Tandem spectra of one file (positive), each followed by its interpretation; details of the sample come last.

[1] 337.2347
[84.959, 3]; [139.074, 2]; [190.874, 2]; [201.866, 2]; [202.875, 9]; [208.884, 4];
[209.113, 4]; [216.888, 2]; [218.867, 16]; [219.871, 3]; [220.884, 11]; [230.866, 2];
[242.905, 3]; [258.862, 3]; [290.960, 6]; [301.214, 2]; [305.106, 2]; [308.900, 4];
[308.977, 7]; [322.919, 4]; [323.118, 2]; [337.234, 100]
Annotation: The ion is C18H34NaO4+. Another ion of the same compound would help confirm this. The spectrum may be mixed. RT 851 s. CE 32.

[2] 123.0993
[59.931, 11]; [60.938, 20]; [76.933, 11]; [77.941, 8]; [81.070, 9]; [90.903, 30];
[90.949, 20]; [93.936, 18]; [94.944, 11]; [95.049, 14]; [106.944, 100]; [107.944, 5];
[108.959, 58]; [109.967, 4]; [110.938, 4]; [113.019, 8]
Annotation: No annotation. The spectrum may be mixed. RT 851 s. CE 32.

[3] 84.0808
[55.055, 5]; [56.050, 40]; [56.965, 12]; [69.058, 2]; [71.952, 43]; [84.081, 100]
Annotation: The ion is C5H10N+. A better scan would help confirm this. The spectrum may be mixed. RT 851 s. CE 32.

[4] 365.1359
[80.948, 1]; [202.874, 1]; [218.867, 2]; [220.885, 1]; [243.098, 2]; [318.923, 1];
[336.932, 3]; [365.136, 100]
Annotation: The ion is C20H22NaO5+. Another ion of the same compound would help confirm this. RT 848 s. CE 32.

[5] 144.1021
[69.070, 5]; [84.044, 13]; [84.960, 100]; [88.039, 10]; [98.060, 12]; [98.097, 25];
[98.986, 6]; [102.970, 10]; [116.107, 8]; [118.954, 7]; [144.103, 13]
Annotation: Fragment formulas: 98.097 C6H12N+, 84.044 C4H6NO+. The ion is C7H14NO2+. Some main peaks are unassigned, so the spectrum may be mixed. RT 851 s. CE 32.

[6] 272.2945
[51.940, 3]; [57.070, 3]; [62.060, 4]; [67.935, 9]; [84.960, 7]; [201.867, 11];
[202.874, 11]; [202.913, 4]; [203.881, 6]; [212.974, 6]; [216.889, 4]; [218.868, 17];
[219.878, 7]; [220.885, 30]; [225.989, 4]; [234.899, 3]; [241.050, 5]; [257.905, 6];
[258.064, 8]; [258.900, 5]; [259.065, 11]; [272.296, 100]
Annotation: Best ion formula, uncertain: C17H38NO+. The call may need more than this one scan. The spectrum may be mixed. RT 849 s. CE 32.

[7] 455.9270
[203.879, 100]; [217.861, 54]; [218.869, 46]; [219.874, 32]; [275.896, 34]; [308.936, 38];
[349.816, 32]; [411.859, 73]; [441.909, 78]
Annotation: Likely inorganic or metal-containing ion. A better scan would help confirm this. Estimated probability 0.78. RT 851 s. CE 32.

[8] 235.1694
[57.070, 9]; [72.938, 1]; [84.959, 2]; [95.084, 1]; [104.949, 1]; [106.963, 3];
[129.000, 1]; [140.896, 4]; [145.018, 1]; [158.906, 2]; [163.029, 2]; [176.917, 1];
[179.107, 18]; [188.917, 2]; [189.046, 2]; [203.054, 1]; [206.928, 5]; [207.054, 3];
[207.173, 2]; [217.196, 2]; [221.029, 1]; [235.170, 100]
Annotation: Likely formula C15H22O2 ([M+H]+, ion C15H23O2+). Estimated probability 0.82. RT 851 s. CE 32.
Chance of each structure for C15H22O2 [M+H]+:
  Petasol, C=C(C)C1CC2(C)C(=CC1=O)CCC(O)C2C 0.42
  3,5-Di-tert-butylsalicylaldehyde, CC(C)(C)c1cc(C=O)c(O)c(C(C)(C)C)c1 0.04
  3,5-Ditert-butyl-4-hydroxybenzaldehyde, CC(C)(C)c1cc(C=O)cc(C(C)(C)C)c1O 0.03
  not listed 0.51

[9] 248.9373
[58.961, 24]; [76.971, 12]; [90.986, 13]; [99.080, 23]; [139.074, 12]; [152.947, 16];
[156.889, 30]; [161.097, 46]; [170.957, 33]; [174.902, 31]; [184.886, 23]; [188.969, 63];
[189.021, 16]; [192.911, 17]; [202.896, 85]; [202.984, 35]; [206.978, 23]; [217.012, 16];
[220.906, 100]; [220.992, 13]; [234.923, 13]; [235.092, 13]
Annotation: Likely inorganic or metal-containing ion. Estimated probability 0.80. The spectrum may be mixed. RT 849 s. CE 32.

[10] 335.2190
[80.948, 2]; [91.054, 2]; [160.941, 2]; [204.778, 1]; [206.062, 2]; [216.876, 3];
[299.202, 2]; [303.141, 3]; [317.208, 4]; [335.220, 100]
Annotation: Best ion formula, uncertain: C18H32NaO4+. A better scan would help confirm this. RT 848 s. CE 32.

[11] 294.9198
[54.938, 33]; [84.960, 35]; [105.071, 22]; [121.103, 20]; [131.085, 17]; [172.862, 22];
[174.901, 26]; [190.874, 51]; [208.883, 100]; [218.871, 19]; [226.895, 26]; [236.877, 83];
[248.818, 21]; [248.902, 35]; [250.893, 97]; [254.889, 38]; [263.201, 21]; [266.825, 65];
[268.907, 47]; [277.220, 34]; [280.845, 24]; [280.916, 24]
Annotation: Likely inorganic or metal-containing ion. Estimated probability 0.80. The spectrum may be mixed. RT 849 s. CE 32.

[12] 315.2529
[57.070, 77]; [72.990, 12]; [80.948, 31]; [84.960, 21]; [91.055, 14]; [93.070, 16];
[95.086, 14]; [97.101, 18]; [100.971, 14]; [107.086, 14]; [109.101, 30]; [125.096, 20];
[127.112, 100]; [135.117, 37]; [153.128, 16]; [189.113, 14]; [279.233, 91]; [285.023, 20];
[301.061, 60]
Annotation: Fragments: 279.233 C18H31O2+, 135.117 C10H15+, 127.112 C8H15O+, 125.096 C8H13O+, 109.101 C8H13+, 57.070 C4H9+. Likely formula C18H34O4 ([M+H]+, ion C18H35O4+). Estimated probability 0.84. RT 849 s. CE 32.

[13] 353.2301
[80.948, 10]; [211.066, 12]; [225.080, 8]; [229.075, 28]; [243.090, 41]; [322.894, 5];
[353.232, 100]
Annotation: Best ion formula, uncertain: C18H34NaO5+. Another ion of the same compound would help confirm this. The spectrum may be mixed. RT 849 s. CE 32.

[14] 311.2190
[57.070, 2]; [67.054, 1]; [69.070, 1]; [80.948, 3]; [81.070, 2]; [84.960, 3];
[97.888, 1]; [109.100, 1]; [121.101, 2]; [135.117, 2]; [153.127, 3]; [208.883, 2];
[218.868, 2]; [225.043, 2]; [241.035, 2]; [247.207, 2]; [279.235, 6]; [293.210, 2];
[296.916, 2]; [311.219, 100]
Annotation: Best ion formula, uncertain: C16H32NaO4+. A better scan would help confirm this. RT 850 s. CE 32.

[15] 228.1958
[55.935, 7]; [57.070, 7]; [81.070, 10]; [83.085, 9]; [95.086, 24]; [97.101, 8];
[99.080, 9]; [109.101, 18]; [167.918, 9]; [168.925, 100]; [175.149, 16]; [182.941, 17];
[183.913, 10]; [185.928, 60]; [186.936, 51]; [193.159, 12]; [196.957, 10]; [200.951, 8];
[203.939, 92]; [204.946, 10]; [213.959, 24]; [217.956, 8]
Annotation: Best ion formula, uncertain: C13H26NO2+. The call may need more than this one scan. Some main peaks are unassigned, so the spectrum may be mixed. The spectrum may be mixed. RT 850 s. CE 32.

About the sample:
MS platform: Thermo Q Exactive HF-X Orbitrap
Study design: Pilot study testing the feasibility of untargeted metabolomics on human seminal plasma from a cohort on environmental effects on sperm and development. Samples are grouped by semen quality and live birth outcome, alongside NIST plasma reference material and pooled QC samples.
Run type: pooled QC
Run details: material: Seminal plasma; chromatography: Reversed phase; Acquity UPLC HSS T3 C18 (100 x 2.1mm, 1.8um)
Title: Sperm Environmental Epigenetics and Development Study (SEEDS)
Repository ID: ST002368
